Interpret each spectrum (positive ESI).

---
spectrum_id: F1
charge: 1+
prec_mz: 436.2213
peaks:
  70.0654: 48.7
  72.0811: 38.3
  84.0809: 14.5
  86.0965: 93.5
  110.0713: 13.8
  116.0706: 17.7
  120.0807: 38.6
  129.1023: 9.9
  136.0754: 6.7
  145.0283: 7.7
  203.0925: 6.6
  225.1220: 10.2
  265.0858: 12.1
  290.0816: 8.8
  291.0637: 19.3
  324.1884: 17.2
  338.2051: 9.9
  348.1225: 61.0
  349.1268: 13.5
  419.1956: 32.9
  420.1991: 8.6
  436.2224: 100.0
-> Likely formula C25H29N3O4 ([M+H]+, ion C25H30N3O4+). (p = 0.87). Eluted at 151 s.
Possible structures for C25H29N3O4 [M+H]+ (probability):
  Cadabicine, O=C1C=Cc2ccc(O)c(c2)Oc2ccc(cc2)C=CC(=O)NCCCNCCCCN1: 22%
  O=C1C=Cc2ccc(cc2)Oc2cc(ccc2O)C=CC(=O)NCCCNCCCCN1 (in silico): 6%
  none of these: 72%
Annotated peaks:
  70.0654 = C4H8N+
  72.0811 = C4H10N+
  84.0809 = C5H10N+
  86.0965 = C5H12N+
  110.0713 = C5H8N3+
  116.0706 = C5H10NO2+
  120.0807 = C8H10N+
  136.0754 = C8H10NO+
  145.0283 = C9H5O2+
  225.1220 = C11H17N2O3+
  265.0858 = C17H13O3+
  290.0816 = C18H12NO3+
  348.1225 = C21H18NO4+ loss of C4H12N2
  419.1956 = C25H27N2O4+ loss of NH3
  436.2224 = precursor

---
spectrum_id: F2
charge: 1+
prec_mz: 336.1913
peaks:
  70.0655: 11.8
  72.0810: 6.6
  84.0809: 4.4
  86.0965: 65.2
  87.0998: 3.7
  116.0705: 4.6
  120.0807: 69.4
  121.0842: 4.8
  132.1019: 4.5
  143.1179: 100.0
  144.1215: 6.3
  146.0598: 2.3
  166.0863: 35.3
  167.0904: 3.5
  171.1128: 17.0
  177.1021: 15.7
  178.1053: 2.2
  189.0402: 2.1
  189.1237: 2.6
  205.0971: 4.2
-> Tentatively Gly-Leu-Phe, CC(C)CC(NC(=O)CN)C(=O)NC(Cc1ccccc1)C(=O)O or a related isomer (C17H25N3O4, [M+H]+). (p = 0.52). Eluted at 151 s.
Possible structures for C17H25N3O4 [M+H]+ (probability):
  Gly-Leu-Phe, CC(C)CC(NC(=O)CN)C(=O)NC(Cc1ccccc1)C(=O)O: 29%
  Gly-Phe-Leu, CC(C)CC(NC(=O)C(Cc1ccccc1)NC(=O)CN)C(=O)O: 5%
  Gly-Phe-Ile, CCC(C)C(NC(=O)C(Cc1ccccc1)NC(=O)CN)C(=O)O: 5%
  Gly-Ile-Phe, CCC(C)C(NC(=O)CN)C(=O)NC(Cc1ccccc1)C(=O)O: 5%
  none of these: 56%
Annotated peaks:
  70.0655 = C4H8N+
  72.0810 = C4H10N+
  84.0809 = C5H10N+
  86.0965 = C5H12N+
  116.0705 = C5H10NO2+
  120.0807 = C8H10N+
  132.1019 = C6H14NO2+
  143.1179 = C7H15N2O+
  166.0863 = C9H12NO2+
  171.1128 = C8H15N2O2+
  177.1021 = C10H13N2O+
  205.0971 = C11H13N2O2+

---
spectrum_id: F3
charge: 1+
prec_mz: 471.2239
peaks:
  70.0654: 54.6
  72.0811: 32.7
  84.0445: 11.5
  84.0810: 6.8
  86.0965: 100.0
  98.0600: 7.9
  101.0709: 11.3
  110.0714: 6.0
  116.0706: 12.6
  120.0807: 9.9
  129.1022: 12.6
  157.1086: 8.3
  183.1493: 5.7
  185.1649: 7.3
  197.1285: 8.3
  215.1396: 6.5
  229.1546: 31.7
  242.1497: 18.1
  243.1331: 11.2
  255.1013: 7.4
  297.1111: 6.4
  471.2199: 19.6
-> Best ion formula, uncertain: C24H31N4O6+. This ion alone may not settle the call. (p = 0.59). Eluted at 151 s.
Annotated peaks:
  70.0654 = C4H8N+
  72.0811 = C4H10N+
  84.0445 = C4H6NO+
  84.0810 = C5H10N+
  86.0965 = C5H12N+
  98.0600 = C5H8NO+
  101.0709 = C4H9N2O+
  110.0714 = C5H8N3+
  116.0706 = C5H10NO2+
  120.0807 = C8H10N+
  157.1086 = C6H13N4O+
  183.1493 = C10H19N2O+
  185.1649 = C10H21N2O+
  197.1285 = C10H17N2O2+
  215.1396 = C10H19N2O3+
  229.1546 = C11H21N2O3+
  242.1497 = C11H20N3O3+
  243.1331 = C11H19N2O4+
  255.1013 = C16H15O3+
  297.1111 = C18H17O4+
  471.2199 = precursor

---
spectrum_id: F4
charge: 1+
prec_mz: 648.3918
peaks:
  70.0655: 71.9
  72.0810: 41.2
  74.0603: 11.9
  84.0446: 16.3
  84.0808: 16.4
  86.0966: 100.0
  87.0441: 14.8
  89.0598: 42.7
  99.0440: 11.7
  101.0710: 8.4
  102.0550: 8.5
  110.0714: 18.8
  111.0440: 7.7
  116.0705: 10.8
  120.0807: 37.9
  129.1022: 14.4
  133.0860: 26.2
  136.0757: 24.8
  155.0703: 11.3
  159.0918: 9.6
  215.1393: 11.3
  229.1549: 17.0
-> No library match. Formula: undetermined. By mass alone: 159.0918 C10H11N2+, 120.0807 C8H10N+, 116.0705 C5H10NO2+, 102.0550 C4H8NO2+, 101.0710 C4H9N2O+, 89.0598 C4H9O2+, 87.0441 C4H7O2+, 86.0966 C5H12N+, 84.0808 C5H10N+, 84.0446 C4H6NO+, 74.0603 C3H8NO+, 72.0810 C4H10N+, 70.0655 C4H8N+. Often a marker: 120.0807 (phenylalanine immonium), 89.0598 (polyethylene glycol unit), 86.0966 (leucine or isoleucine immonium); isomers are possible. Eluted at 152 s.

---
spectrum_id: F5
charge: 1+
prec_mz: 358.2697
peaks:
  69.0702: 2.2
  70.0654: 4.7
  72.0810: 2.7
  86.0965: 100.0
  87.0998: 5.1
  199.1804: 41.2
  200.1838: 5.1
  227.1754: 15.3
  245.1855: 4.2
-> Likely formula C18H35N3O4 ([M+H]+, ion C18H36N3O4+). (p = 0.99). Eluted at 152 s.
Possible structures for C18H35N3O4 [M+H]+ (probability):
  Leu-leu-leu, CC(C)CC(N)C(=O)NC(CC(C)C)C(=O)NC(CC(C)C)C(=O)O: 15%
  Ile-Ile-Ile, CCC(C)C(N)C(=O)NC(C(=O)NC(C(=O)O)C(C)CC)C(C)CC: 4%
  none of these: 81%
Annotated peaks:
  70.0654 = C4H8N+
  86.0965 = C5H12N+
  199.1804 = C11H23N2O+
  227.1754 = C12H23N2O2+
  245.1855 = C12H25N2O3+

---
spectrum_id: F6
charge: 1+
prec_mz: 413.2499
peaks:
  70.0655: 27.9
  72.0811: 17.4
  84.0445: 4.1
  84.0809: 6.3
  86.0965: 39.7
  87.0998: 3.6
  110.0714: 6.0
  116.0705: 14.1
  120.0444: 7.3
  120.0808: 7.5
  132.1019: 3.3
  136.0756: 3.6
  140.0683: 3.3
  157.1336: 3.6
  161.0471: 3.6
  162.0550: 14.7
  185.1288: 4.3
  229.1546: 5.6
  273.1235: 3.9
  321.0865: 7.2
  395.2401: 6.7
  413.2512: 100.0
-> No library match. Formula: undetermined. Precursor loses H2O to 395.2401. By mass alone: 120.0808 C8H10N+, 116.0705 C5H10NO2+, 86.0965 C5H12N+, 84.0809 C5H10N+, 84.0445 C4H6NO+, 72.0811 C4H10N+, 70.0655 C4H8N+. Often a marker: 120.0808 (phenylalanine immonium), 86.0965 (leucine or isoleucine immonium), 84.0809 (lysine or pipecolate immonium); isomers are possible. Eluted at 153 s.

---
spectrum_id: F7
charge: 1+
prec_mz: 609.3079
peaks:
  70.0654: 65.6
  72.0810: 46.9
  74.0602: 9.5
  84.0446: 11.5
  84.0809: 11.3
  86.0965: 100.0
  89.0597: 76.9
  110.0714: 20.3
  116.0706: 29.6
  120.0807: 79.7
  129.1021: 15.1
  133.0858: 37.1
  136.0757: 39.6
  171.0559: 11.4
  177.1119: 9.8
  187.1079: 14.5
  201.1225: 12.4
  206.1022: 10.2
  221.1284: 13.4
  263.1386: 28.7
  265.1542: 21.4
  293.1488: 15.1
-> Likely formula C29H44N4O10 ([M+H]+, ion C29H45N4O10+). This scan alone may not settle the call. (p = 0.80). Eluted at 153 s.
Annotated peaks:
  70.0654 = C4H8N+
  72.0810 = C4H10N+
  74.0602 = C3H8NO+
  84.0446 = C4H6NO+
  84.0809 = C5H10N+
  86.0965 = C5H12N+
  89.0597 = C4H9O2+
  110.0714 = C5H8N3+
  116.0706 = C5H10NO2+
  120.0807 = C8H10N+
  133.0858 = C6H13O3+
  136.0757 = C8H10NO+
  171.0559 = C10H7N2O+
  177.1119 = C8H17O4+
  187.1079 = C8H15N2O3+
  201.1225 = C9H17N2O3+
  206.1022 = C8H16NO5+
  221.1284 = C12H17N2O2+
  263.1386 = C14H19N2O3+
  265.1542 = C14H21N2O3+
  293.1488 = C15H21N2O4+

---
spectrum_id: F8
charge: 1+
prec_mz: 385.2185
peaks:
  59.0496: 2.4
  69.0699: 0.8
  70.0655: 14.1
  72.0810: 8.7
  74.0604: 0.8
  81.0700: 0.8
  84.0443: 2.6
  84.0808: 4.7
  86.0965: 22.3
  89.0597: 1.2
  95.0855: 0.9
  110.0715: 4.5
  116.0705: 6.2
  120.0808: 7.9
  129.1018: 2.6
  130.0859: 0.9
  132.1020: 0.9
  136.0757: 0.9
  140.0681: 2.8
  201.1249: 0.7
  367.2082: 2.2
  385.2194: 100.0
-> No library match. Formula: undetermined. By mass alone: 120.0808 C8H10N+, 116.0705 C5H10NO2+, 89.0597 C4H9O2+, 86.0965 C5H12N+, 84.0808 C5H10N+, 84.0443 C4H6NO+, 72.0810 C4H10N+, 70.0655 C4H8N+, 59.0496 C3H7O+. Often a marker: 120.0808 (phenylalanine immonium), 86.0965 (leucine or isoleucine immonium), 84.0808 (lysine or pipecolate immonium); isomers are possible. Eluted at 154 s.

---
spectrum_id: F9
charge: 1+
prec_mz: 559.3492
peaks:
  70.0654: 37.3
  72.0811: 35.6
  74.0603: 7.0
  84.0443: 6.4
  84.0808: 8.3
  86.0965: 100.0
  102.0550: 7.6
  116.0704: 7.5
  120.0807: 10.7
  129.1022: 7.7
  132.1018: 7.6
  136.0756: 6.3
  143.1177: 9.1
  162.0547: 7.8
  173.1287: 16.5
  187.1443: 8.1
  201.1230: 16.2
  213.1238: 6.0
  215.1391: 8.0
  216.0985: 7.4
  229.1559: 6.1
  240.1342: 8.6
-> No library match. Ranked ion formulas (unconfirmed): C28H52N2O7P+ (score 0.09, explains 100%). By mass alone: 120.0807 C8H10N+, 116.0704 C5H10NO2+, 102.0550 C4H8NO2+, 86.0965 C5H12N+, 84.0808 C5H10N+, 84.0443 C4H6NO+, 74.0603 C3H8NO+, 72.0811 C4H10N+, 70.0654 C4H8N+. Often a marker: 86.0965 (leucine or isoleucine immonium), 70.0654 (proline immonium); isomers are possible. Eluted at 154 s.

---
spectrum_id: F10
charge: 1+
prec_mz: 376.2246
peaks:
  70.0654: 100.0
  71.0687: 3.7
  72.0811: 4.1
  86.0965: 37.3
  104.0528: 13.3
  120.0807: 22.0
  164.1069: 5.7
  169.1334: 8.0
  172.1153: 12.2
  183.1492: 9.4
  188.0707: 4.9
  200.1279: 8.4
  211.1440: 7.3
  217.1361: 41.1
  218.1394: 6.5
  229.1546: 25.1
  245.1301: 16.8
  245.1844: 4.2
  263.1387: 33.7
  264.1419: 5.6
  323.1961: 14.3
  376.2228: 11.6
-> Likely formula C20H29N3O4 ([M+H]+, ion C20H30N3O4+). (p = 0.75). Eluted at 155 s.
Annotated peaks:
  70.0654 = C4H8N+
  72.0811 = C4H10N+
  86.0965 = C5H12N+
  120.0807 = C8H10N+
  164.1069 = C10H14NO+
  169.1334 = C9H17N2O+
  183.1492 = C10H19N2O+
  188.0707 = C11H10NO2+
  200.1279 = C10H18NO3+
  211.1440 = C11H19N2O2+
  229.1546 = C11H21N2O3+
  245.1844 = C12H25N2O3+
  263.1387 = C14H19N2O3+
  323.1961 = C17H27N2O4+ loss of C3H3N
  376.2228 = precursor

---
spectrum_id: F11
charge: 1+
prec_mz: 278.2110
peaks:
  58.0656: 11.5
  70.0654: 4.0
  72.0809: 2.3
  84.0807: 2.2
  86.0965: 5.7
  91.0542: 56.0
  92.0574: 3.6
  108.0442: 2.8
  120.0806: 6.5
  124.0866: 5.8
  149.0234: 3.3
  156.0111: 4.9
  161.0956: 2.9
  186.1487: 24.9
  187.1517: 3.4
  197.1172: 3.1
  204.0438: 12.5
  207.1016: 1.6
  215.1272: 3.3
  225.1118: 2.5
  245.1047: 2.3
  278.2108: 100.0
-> Likely formula C17H28NO2 ([M]+, ion C17H28NO2+). (p = 0.83). Eluted at 155 s.
Possible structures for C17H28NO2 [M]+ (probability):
  C[N+](C)(CCCCCCCC(=O)O)Cc1ccccc1 (in silico): 24%
  none of these: 76%
Annotated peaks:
  58.0656 = C3H8N+
  70.0654 = C4H8N+
  72.0809 = C4H10N+
  86.0965 = C5H12N+
  91.0542 = C7H7+
  108.0442 = C6H6NO+
  120.0806 = C8H10N+
  161.0956 = C11H13O+
  186.1487 = C10H20NO2+ loss of C7H8
  278.2108 = precursor

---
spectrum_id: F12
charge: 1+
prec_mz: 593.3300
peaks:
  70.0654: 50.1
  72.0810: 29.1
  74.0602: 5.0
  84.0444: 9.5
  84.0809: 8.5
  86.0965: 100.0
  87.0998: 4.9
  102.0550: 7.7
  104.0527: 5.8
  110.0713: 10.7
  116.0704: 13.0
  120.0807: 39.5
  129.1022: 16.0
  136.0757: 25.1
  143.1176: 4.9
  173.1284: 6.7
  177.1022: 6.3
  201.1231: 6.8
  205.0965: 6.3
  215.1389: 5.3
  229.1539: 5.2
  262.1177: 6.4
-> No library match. Formula: undetermined. By mass alone: 120.0807 C8H10N+, 116.0704 C5H10NO2+, 102.0550 C4H8NO2+, 86.0965 C5H12N+, 84.0809 C5H10N+, 84.0444 C4H6NO+, 72.0810 C4H10N+, 70.0654 C4H8N+. Often a marker: 120.0807 (phenylalanine immonium), 86.0965 (leucine or isoleucine immonium), 70.0654 (proline immonium); isomers are possible. Eluted at 155 s.

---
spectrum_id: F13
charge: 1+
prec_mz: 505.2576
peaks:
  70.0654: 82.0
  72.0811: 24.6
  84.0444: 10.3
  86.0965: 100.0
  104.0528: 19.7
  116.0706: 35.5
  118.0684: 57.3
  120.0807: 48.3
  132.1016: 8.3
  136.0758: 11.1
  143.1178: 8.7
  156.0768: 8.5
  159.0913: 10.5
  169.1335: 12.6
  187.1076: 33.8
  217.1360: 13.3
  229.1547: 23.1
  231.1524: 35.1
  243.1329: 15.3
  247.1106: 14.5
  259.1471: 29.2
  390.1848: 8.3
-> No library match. Formula: undetermined. By mass alone: 159.0913 C10H11N2+, 120.0807 C8H10N+, 116.0706 C5H10NO2+, 86.0965 C5H12N+, 84.0444 C4H6NO+, 72.0811 C4H10N+, 70.0654 C4H8N+. Often a marker: 120.0807 (phenylalanine immonium), 86.0965 (leucine or isoleucine immonium), 70.0654 (proline immonium); isomers are possible. Eluted at 155 s.

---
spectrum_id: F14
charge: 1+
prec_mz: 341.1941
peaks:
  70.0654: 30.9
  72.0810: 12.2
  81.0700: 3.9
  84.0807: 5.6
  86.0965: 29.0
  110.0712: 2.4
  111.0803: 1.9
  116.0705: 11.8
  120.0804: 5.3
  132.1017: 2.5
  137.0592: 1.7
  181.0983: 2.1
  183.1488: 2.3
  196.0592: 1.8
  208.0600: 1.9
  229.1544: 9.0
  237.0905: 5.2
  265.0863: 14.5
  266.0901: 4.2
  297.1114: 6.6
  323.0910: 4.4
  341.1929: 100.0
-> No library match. Formula: undetermined. By mass alone: 120.0804 C8H10N+, 116.0705 C5H10NO2+, 86.0965 C5H12N+, 84.0807 C5H10N+, 81.0700 C6H9+, 72.0810 C4H10N+, 70.0654 C4H8N+. Often a marker: 120.0804 (phenylalanine immonium), 86.0965 (leucine or isoleucine immonium), 84.0807 (lysine or pipecolate immonium); isomers are possible. Eluted at 155 s.

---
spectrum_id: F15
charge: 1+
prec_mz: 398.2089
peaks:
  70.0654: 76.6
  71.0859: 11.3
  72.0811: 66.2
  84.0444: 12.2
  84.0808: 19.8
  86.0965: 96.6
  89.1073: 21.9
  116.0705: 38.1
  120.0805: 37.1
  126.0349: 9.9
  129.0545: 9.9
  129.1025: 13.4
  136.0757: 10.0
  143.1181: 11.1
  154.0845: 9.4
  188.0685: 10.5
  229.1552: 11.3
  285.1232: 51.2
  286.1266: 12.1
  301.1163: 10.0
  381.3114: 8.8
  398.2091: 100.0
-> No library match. Formula: undetermined. By mass alone: 120.0805 C8H10N+, 116.0705 C5H10NO2+, 89.1073 C4H13N2+, 86.0965 C5H12N+, 84.0808 C5H10N+, 84.0444 C4H6NO+, 72.0811 C4H10N+, 71.0859 C5H11+, 70.0654 C4H8N+. Often a marker: 120.0805 (phenylalanine immonium), 86.0965 (leucine or isoleucine immonium), 84.0808 (lysine or pipecolate immonium); isomers are possible. Eluted at 156 s.

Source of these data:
Source: Mus musculus
Mass spectrometer: Q Exactive
Preparation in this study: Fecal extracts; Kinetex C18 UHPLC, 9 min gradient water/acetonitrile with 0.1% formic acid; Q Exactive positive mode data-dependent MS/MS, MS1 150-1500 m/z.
Method: C18 UHPLC, Q Exactive, positive mode
Strain: C57BL/6N
Material: feces
Title: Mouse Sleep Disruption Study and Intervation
